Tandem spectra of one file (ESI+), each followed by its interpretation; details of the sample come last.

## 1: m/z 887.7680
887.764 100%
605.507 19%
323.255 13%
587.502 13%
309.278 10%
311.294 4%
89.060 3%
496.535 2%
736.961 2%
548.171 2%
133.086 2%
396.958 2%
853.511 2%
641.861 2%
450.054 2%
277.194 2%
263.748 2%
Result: Fragments with one fitting formula: 133.086 C6H13O3+, 89.060 C4H9O2+. tR 11.6 min.

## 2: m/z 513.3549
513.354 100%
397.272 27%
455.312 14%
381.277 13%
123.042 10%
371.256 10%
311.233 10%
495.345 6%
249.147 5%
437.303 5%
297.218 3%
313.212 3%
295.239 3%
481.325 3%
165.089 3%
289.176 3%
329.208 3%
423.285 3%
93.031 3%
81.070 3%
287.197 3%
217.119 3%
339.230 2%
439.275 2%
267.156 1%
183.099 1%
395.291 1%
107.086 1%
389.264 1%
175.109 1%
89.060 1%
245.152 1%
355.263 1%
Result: Fragments with one fitting formula: 81.070 C6H9+. tR 11.6 min.

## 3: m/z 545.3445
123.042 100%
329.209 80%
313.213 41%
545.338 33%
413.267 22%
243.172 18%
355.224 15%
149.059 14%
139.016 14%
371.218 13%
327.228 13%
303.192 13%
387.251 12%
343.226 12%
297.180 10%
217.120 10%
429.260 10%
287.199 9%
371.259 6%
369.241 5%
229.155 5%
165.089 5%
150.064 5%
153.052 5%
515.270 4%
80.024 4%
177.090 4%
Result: Unknown. tR 11.6 min.

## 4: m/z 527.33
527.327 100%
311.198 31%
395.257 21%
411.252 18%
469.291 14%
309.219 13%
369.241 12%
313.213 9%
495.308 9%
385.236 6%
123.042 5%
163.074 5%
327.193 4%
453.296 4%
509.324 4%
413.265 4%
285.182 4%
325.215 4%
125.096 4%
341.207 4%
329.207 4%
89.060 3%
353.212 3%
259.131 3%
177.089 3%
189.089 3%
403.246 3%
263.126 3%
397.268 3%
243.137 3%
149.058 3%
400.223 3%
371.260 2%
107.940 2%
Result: Fragments with one fitting formula: 125.096 C8H13O+, 89.060 C4H9O2+. tR 11.6 min.

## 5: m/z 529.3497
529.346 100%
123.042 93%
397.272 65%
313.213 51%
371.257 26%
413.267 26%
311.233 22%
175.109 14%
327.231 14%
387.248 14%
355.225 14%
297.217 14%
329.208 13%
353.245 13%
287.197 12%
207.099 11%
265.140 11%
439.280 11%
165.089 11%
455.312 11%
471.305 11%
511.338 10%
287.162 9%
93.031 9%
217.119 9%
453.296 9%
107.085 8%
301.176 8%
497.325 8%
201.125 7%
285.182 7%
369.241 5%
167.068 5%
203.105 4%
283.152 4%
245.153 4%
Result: Fragments with one fitting formula: 107.085 C8H11+. tR 11.7 min.

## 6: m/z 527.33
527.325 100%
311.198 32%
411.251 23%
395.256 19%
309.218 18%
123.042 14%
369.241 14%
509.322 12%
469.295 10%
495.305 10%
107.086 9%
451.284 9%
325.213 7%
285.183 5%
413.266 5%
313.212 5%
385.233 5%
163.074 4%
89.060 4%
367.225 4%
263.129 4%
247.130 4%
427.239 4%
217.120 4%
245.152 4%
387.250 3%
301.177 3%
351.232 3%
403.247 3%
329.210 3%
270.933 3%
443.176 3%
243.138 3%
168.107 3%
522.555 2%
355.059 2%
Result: Fragments with one fitting formula: 107.086 C8H11+, 89.060 C4H9O2+. tR 11.7 min.

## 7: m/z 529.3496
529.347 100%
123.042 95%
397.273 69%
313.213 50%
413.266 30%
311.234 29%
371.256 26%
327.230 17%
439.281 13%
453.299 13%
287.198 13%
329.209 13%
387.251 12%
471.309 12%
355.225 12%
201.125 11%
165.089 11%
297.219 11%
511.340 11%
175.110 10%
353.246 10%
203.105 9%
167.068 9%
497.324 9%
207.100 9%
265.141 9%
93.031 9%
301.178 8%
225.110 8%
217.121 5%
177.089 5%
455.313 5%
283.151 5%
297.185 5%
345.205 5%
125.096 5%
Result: Unassigned. tR 11.8 min.

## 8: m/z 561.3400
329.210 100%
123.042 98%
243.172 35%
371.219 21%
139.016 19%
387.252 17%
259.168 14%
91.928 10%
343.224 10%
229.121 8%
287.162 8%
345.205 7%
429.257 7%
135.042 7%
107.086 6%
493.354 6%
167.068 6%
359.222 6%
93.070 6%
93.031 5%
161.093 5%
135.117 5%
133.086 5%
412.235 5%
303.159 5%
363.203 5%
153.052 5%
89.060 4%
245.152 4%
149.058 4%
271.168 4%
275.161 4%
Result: Fragments with one fitting formula: 135.117 C10H15+, 107.086 C8H11+, 93.070 C7H9+. tR 11.8 min.

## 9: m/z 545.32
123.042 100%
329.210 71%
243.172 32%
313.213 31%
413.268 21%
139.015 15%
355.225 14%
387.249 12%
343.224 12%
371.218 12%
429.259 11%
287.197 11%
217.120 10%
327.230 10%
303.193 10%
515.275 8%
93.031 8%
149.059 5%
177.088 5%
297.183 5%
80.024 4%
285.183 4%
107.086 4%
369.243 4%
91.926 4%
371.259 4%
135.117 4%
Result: Not annotated. tR 11.8 min.

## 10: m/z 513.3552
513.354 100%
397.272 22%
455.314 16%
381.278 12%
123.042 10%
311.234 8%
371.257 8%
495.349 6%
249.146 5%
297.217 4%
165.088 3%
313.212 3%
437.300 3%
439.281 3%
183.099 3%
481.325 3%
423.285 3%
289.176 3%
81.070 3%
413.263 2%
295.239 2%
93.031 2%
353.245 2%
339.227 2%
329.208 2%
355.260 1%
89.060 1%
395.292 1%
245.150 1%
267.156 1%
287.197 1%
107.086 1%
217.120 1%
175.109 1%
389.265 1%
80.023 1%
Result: Fragments with one fitting formula: 107.086 C8H11+, 89.060 C4H9O2+, 81.070 C6H9+. tR 11.8 min.

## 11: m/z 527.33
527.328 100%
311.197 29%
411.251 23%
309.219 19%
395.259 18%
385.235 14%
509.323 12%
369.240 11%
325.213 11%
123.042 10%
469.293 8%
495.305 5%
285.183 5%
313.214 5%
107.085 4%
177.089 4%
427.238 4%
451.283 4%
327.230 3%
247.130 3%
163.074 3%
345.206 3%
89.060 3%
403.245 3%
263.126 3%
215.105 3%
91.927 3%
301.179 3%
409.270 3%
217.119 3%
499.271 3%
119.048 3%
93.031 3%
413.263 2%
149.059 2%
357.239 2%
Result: Fragments with one fitting formula: 107.085 C8H11+, 89.060 C4H9O2+. tR 11.8 min.

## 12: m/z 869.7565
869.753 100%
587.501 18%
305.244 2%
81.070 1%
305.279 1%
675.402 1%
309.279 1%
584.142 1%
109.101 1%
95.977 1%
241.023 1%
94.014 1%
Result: Fragments with one fitting formula: 109.101 C8H13+, 81.070 C6H9+. tR 11.9 min.

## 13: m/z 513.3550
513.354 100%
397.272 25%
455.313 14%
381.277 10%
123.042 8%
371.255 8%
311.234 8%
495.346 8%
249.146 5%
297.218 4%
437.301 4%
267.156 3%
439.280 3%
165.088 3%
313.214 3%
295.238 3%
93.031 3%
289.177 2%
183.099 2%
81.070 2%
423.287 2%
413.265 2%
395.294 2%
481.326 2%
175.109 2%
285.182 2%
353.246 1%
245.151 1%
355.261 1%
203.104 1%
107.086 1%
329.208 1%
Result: Fragments with one fitting formula: 81.070 C6H9+. tR 11.9 min.

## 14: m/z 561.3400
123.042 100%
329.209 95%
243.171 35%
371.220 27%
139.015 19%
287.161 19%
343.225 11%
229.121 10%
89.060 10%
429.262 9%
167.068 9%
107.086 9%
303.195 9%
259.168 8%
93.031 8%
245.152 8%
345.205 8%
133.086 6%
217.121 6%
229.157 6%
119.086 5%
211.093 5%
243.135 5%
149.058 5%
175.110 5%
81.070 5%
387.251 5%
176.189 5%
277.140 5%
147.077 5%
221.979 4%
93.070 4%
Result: Fragments with one fitting formula: 133.086 C6H13O3+, 107.086 C8H11+, 89.060 C4H9O2+, 81.070 C6H9+. tR 11.9 min.

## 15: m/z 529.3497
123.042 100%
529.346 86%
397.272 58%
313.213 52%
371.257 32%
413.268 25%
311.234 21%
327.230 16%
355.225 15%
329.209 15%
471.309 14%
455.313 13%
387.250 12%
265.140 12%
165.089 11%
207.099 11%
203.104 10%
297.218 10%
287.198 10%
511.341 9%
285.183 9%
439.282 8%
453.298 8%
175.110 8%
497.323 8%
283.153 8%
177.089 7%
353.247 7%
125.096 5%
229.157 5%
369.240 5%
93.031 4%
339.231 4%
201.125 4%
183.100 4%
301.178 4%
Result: Unassigned. tR 11.9 min.

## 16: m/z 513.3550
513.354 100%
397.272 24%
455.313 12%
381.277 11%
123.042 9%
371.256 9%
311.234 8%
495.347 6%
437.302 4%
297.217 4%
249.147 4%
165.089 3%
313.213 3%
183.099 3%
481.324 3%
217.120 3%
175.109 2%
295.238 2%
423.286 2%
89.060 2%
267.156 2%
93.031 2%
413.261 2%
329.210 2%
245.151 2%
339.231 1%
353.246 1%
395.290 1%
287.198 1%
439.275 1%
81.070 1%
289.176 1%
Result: Fragments with one fitting formula: 89.060 C4H9O2+. tR 12.0 min.

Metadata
Source given for the study: Pseudonitzschia
Acquired on: Q-Exactive
Preparation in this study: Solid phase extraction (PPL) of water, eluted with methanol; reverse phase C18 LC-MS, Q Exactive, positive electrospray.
Data set: Pseudonitzschia Metabolomes
